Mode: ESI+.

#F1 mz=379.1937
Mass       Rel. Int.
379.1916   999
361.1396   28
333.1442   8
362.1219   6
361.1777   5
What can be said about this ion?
Composition C15H32NaO9+; not identified further. Another ion of the same compound would help confirm this. Retention time: 2.8 min.

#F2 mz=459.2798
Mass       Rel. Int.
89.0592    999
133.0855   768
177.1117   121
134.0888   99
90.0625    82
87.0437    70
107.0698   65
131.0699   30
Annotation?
[M+H]+ of C20H42O11; best candidate, uncertain: decaethylene glycol, OCCOCCOCCOCCOCCOCCOCCOCCOCCOCCO. Likely class: Organooxygen compounds. Retention time: 3.6 min.
Ranked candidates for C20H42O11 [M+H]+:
  decaethylene glycol, OCCOCCOCCOCCOCCOCCOCCOCCOCCOCCO 0.70
  not listed 0.30
Assigned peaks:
  87.0437: C4H7O2+
  89.0592: C4H9O2+
  107.0698: C4H11O3+
  133.0855: C6H13O3+
  177.1117: C8H17O4+

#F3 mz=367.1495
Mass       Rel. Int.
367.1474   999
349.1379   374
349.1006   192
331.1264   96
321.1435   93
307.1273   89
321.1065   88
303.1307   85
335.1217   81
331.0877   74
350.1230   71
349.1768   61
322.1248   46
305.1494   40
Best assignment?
Ion formula probably C17H23N2O7+. The call may need more than this one scan. Retention time: 2.6 min.
Ranked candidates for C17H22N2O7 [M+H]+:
  Tryptophan 2-C-mannoside, NC(Cc1c(C2OC(CO)C(O)C(O)C2O)[nH]c2ccccc12)C(=O)O 0.32
  O=C(O)C1Cc2c([nH]c3ccccc23)C(C(O)C(O)C(O)C(O)CO)N1 0.05
  1-beta-D-Glucopyranosyl-L-tryptophan, NC(Cc1cn(C2OC(CO)C(O)C(O)C2O)c2ccccc12)C(=O)O 0.03
  not listed 0.60
Assigned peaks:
  303.1307: C13H21NO7+•
  305.1494: C16H21N2O4+ (CH2O3 lost)
  307.1273: C15H19N2O5+ (C2H4O2 lost)
  321.1065: C15H17N2O6+ (C2H6O lost)
  321.1435: C16H21N2O5+ (CH2O2 lost)
  349.1379: C17H21N2O6+ (H2O lost)
  350.1230: C17H20NO7+ (NH3 lost)
  367.1474: C17H23N2O7+ precursor

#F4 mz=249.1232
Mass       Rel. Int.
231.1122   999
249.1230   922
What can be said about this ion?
Likely formula C13H16N2O3 ([M+H]+, ion C13H17N2O3+). This scan alone may not settle the call. Retention time: 2.4 min.
Assigned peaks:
  231.1122: C13H15N2O2+ (H2O lost)
  249.1230: C13H17N2O3+ precursor

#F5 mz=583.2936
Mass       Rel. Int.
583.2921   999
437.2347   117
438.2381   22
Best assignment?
Ion formula probably C24H48NaO14+. Retention time: 3.6 min.
Assigned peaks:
  437.2347: C18H38NaO10+
  583.2921: C24H48NaO14+ precursor

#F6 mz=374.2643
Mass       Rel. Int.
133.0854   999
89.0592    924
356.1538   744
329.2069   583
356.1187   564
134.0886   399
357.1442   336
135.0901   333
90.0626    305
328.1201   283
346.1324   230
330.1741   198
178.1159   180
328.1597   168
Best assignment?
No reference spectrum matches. Formula: undetermined. Small ions: 133.0854 C6H13O3+, 89.0592 C4H9O2+. Retention time: 3.0 min.

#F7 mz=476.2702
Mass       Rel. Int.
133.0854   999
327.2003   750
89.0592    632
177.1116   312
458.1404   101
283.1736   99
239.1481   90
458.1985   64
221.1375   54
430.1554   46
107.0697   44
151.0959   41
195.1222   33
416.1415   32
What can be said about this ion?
Likely formula C19H38O12 ([M+NH4]+, ion C19H42NO12+). Retention time: 3.1 min.
Ranked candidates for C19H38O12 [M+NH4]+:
  OCCOCCOCCOCCOCCOCCOCCOC1OCC(O)C(O)C1O (in silico) 0.14
  OCCOCCOCCOCCOCCOCCOCCOC1OC(CO)C(O)C1O (in silico) 0.03
  not listed 0.83
Assigned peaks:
  89.0592: C4H9O2+
  107.0697: C4H11O3+
  133.0854: C6H13O3+
  151.0959: C6H15O4+
  177.1116: C8H17O4+
  221.1375: C10H21O5+
  239.1481: C10H23O6+
  283.1736: C12H27O7+
  327.2003: C14H31O8+

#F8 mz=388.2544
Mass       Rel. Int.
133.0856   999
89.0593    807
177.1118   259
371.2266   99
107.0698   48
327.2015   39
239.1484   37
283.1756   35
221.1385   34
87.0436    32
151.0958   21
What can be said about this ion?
Likely Octaethylene glycol, OCCOCCOCCOCCOCCOCCOCCOCCO (C16H34O9, [M+NH4]+). Likely class: Organooxygen compounds. Retention time: 3.2 min.
Ranked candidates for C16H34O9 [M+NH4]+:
  Octaethylene glycol, OCCOCCOCCOCCOCCOCCOCCOCCO 0.89
  not listed 0.11
Assigned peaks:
  89.0593: C4H9O2+ (*CCOCCO)
  107.0698: C4H11O3+ (*OCCOCCO)
  133.0856: C6H13O3+ (*CCOCCOCCO)
  177.1118: C8H17O4+ (*CCOCCOCCOCCO)
  371.2266: C16H35O9+ (NH3 lost)

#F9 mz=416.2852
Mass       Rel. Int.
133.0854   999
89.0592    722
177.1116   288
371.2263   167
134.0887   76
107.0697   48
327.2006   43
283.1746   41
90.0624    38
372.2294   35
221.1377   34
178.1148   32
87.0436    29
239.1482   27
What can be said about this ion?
Likely formula C18H38O9 ([M+NH4]+, ion C18H42NO9+). Likely class: Organooxygen compounds. Retention time: 3.2 min.
Ranked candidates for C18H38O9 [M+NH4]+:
  3,6,9,12,15,18,21,24-octaoxahexacosan-1-ol, CCOCCOCCOCCOCCOCCOCCOCCOCCO 0.41
  not listed 0.59
Assigned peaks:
  89.0592: C4H9O2+
  107.0697: C4H11O3+
  133.0854: C6H13O3+
  177.1116: C8H17O4+
  283.1746: C12H27O7+
  327.2006: C14H31O8+ (C4H11NO lost)
  371.2263: C16H35O9+ (C2H7N lost)

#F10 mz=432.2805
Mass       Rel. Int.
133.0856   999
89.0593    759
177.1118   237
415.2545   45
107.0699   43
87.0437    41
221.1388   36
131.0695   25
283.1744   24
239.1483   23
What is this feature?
Likely Nonaethylene glycol, OCCOCCOCCOCCOCCOCCOCCOCCOCCO (C18H38O10, [M+NH4]+). Retention time: 3.5 min.
Ranked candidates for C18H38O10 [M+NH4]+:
  Nonaethylene glycol, OCCOCCOCCOCCOCCOCCOCCOCCOCCO 0.87
  not listed 0.13
Assigned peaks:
  87.0437: C4H7O2+
  89.0593: C4H9O2+ (*CCOCCO)
  107.0699: C4H11O3+ (*OCCOCCO)
  133.0856: C6H13O3+ (*CCOCCOCCO)
  177.1118: C8H17O4+ (*CCOCCOCCOCCO)

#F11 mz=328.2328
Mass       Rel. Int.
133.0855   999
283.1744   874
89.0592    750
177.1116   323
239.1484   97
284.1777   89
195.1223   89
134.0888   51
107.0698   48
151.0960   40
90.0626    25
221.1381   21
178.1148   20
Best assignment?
Likely formula C14H30O7 ([M+NH4]+, ion C14H34NO7+). Likely class: Organooxygen compounds. Retention time: 2.6 min.
Ranked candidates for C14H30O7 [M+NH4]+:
  CCOCCOCCOCCOCCOCCOCCO 0.61
  not listed 0.39
Assigned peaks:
  89.0592: C4H9O2+
  107.0698: C4H11O3+
  133.0855: C6H13O3+
  177.1116: C8H17O4+
  195.1223: C8H19O5+
  239.1484: C10H23O6+ (C4H11NO lost)
  283.1744: C12H27O7+ (C2H7N lost)

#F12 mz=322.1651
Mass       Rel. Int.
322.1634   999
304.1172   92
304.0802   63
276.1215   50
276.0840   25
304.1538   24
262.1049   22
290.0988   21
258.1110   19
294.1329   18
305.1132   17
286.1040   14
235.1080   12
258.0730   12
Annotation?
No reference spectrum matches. Formula: undetermined. Neutral losses: H2O to 304.1538, C2H4 to 294.1329, C2H6O to 276.1215. Retention time: 2.9 min.

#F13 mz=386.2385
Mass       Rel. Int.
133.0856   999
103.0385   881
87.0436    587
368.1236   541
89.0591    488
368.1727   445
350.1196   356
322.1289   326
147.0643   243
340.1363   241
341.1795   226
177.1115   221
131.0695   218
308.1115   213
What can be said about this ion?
Composition C16H36NO9+; not identified further. This scan alone may not settle the call. Retention time: 3.0 min.

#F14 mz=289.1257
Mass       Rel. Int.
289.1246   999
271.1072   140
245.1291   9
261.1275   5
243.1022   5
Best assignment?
Composition C11H22NaO7+; not identified further. Another ion of the same compound would help confirm this. Retention time: 3.0 min.

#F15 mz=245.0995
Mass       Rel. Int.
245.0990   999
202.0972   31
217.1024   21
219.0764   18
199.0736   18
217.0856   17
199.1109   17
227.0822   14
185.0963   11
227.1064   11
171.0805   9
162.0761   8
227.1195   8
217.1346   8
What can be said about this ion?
Likely calcium adduct ion: CaC9H21N2OS+. Retention time: 2.6 min.

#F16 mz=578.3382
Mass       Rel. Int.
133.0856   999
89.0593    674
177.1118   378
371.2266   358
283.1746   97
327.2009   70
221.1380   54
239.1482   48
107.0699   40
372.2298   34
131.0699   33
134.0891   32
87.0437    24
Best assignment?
Ion formula probably C24H52NO14+. Likely class: Organooxygen compounds. Retention time: 3.0 min.
Assigned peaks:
  89.0593: C4H9O2+
  107.0699: C4H11O3+
  133.0856: C6H13O3+
  177.1118: C8H17O4+
  221.1380: C10H21O5+
  239.1482: C10H23O6+
  283.1746: C12H27O7+
  327.2009: C14H31O8+
  371.2266: C16H35O9+

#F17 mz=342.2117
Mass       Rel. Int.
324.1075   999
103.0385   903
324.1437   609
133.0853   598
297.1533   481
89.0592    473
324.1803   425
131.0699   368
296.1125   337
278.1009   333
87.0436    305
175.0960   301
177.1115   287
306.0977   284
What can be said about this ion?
Likely formula C14H28O8 ([M+NH4]+, ion C14H32NO8+). Retention time: 2.7 min.

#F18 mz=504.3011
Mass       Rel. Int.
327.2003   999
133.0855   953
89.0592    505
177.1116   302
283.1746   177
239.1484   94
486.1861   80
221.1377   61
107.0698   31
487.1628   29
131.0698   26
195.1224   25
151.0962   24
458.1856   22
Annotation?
Likely formula C21H42O12 ([M+NH4]+, ion C21H46NO12+). Likely class: Organooxygen compounds. Retention time: 3.1 min.
Assigned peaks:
  89.0592: C4H9O2+
  133.0855: C6H13O3+
  177.1116: C8H17O4+
  221.1377: C10H21O5+
  239.1484: C10H23O6+
  283.1746: C12H27O7+
  327.2003: C14H31O8+

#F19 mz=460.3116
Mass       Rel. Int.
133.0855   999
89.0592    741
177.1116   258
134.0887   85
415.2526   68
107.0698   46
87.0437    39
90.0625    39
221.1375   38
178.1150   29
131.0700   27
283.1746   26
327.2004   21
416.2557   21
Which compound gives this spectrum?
[M+NH4]+ of C20H42O10; best candidate, uncertain: PEG-10EO, CCOCCOCCOCCOCCOCCOCCOCCOCCOCCO. Likely class: Organooxygen compounds. Retention time: 3.4 min.
Ranked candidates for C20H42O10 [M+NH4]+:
  PEG-10EO, CCOCCOCCOCCOCCOCCOCCOCCOCCOCCO 0.55
  not listed 0.45
Assigned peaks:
  89.0592: C4H9O2+
  107.0698: C4H11O3+
  133.0855: C6H13O3+
  177.1116: C8H17O4+
  415.2526: C18H39O10+ (C2H7N lost)

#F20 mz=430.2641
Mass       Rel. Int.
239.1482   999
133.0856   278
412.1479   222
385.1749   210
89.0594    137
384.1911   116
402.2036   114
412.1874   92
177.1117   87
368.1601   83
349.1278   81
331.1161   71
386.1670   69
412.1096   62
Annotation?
Ion formula probably C18H40NO10+. The call may need more than this one scan. Retention time: 2.8 min.
Assigned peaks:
  89.0594: C4H9O2+
  133.0856: C6H13O3+
  177.1117: C8H17O4+
  239.1482: C10H23O6+

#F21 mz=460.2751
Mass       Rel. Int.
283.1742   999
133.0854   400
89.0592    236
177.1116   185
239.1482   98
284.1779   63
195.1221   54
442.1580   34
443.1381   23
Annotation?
Ion formula probably C19H42NO11+. Retention time: 2.8 min.
Ranked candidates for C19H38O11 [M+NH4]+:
  O=C(O)CCOCCOCCOCCOCCOCCOCCOCCOCCO 0.12
  OCCOCCOCCOCCOCCOCCOC1CC(CO)C(O)C(O)C1O (in silico) 0.05
  not listed 0.83
Assigned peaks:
  89.0592: C4H9O2+
  133.0854: C6H13O3+
  177.1116: C8H17O4+
  195.1221: C8H19O5+
  239.1482: C10H23O6+
  283.1742: C12H27O7+

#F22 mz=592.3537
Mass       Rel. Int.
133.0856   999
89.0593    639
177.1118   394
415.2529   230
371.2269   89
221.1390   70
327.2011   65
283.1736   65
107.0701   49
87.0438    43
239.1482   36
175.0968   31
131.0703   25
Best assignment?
Likely formula C25H50O14 ([M+NH4]+, ion C25H54NO14+). Likely class: Carboxylic acids and derivatives. Retention time: 3.4 min.
Ranked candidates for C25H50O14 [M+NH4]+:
  O=C(O)CCOCCOCCOCCOCCOCCOCCOCCOCCOCCOCCOCCO 0.13
  O=COCCOCCOCCOCCOCCOCCOCCOCCOCCOCCOCCOCCO (in silico) 0.12
  COC(=O)COCCOCCOCCOCCOCCOCCOCCOCCOCCOCCOCCO 0.09
  not listed 0.66
Assigned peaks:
  87.0438: C4H7O2+
  89.0593: C4H9O2+
  107.0701: C4H11O3+
  133.0856: C6H13O3+
  177.1118: C8H17O4+
  283.1736: C12H27O7+
  327.2011: C14H31O8+
  371.2269: C16H35O9+
  415.2529: C18H39O10+

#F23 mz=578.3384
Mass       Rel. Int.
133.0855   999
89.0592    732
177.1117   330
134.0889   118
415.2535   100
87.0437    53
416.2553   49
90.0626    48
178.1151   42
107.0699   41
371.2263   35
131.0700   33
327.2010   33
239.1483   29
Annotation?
Ion formula probably C24H52NO14+. Likely class: Organooxygen compounds. Retention time: 3.6 min.
Assigned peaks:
  87.0437: C4H7O2+
  89.0592: C4H9O2+
  107.0699: C4H11O3+
  133.0855: C6H13O3+
  177.1117: C8H17O4+
  415.2535: C18H39O10+

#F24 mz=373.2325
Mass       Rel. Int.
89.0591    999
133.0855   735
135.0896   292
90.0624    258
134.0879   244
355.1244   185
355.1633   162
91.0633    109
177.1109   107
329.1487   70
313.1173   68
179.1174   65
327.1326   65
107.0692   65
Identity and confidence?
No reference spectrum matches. Formula: undetermined. Small ions: 133.0855 C6H13O3+, 89.0591 C4H9O2+. Retention time: 3.2 min.

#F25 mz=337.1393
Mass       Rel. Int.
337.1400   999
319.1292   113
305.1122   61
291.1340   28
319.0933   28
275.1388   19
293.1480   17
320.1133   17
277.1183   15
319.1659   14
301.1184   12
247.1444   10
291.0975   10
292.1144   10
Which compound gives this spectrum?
Ion formula probably C16H21N2O6+. Retention time: 2.6 min.

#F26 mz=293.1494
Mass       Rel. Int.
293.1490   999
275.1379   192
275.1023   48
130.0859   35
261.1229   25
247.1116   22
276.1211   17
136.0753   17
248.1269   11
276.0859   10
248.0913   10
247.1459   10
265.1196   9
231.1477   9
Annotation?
Ion formula probably C15H21N2O4+. Retention time: 2.8 min.
Assigned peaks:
  130.0859: C6H12NO2+
  136.0753: C8H10NO+
  231.1477: C14H19N2O+ (CH2O3 lost)
  248.0913: C13H14NO4+ (C2H7N lost)
  248.1269: C14H18NO3+ (CH3NO lost)
  261.1229: C14H17N2O3+ (CH4O lost)
  275.1379: C15H19N2O3+ (H2O lost)
  293.1490: C15H21N2O4+ precursor

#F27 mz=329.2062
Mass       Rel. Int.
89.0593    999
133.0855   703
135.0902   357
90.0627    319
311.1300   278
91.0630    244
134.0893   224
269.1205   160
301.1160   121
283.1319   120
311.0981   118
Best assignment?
Ion formula probably C16H29N2O5+. This scan alone may not settle the call. Retention time: 3.0 min.

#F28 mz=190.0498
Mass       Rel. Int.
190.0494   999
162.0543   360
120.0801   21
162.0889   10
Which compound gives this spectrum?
[M+H]+ of C10H7NO3; best candidate, uncertain: Kynurenic acid, O=C(O)c1cc(=O)c2ccccc2[nH]1. Retention time: 2.5 min.
Ranked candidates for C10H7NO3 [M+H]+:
  Kynurenic acid, O=C(O)c1cc(=O)c2ccccc2[nH]1 0.61
  8-hydroxy-2-quinolinecarboxylic acid, O=C(O)c1ccc2cccc(O)c2n1 0.05
  not listed 0.34
Assigned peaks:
  162.0543: C9H8NO2+ (CO lost)
  190.0494: C10H8NO3+ precursor

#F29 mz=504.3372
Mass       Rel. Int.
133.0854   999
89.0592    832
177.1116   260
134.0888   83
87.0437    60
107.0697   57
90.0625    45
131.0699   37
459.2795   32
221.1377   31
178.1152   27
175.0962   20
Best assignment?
[M+NH4]+ of C22H46O11; best candidate, uncertain: CCOCCOCCOCCOCCOCCOCCOCCOCCOCCOCCO. Likely class: Organooxygen compounds. Retention time: 3.7 min.
Ranked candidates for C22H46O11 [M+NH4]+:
  CCOCCOCCOCCOCCOCCOCCOCCOCCOCCOCCO 0.64
  OCCOCCOCCOCCOCCCCOCCOCCOCCOCCOCCO 0.03
  not listed 0.33
Assigned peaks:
  87.0437: C4H7O2+
  89.0592: C4H9O2+
  107.0697: C4H11O3+
  133.0854: C6H13O3+
  177.1116: C8H17O4+

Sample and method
Source given for the study: environmental samples
Instrument: LTQ Orbitrap Elite
Study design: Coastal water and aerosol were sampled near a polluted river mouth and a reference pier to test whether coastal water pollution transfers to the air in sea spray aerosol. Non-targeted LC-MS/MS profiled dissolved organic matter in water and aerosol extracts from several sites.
Setting: surf zone
Latitude and longitude as deposited: 32.54 N, 117.13 W
Extract: PPL solid-phase extraction
Material: seawater or river water
Method: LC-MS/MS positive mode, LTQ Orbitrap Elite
Site: Border Field
Data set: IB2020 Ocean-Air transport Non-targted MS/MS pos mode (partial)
